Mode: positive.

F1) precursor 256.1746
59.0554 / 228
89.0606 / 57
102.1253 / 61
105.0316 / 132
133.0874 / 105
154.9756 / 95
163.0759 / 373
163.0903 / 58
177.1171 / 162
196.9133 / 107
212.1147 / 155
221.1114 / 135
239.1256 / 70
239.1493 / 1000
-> Neutral losses: NH3 to 239.1493. Formula: undetermined. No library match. Elutes at 0.4 min.

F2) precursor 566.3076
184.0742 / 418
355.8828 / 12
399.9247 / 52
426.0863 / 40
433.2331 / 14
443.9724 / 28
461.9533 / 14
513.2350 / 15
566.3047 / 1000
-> Ranked ion formulas (unconfirmed): C26H49NO10P+ 0.12. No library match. Elutes at 0.5 min.

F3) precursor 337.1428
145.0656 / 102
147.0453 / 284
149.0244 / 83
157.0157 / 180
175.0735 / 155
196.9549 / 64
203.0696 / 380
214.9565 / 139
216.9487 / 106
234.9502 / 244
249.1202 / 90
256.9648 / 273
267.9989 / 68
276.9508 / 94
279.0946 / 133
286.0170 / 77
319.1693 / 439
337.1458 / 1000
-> Tentative composition C21H21O4+. Elutes at 0.5 min.

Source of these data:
Run type: pooled QC
Data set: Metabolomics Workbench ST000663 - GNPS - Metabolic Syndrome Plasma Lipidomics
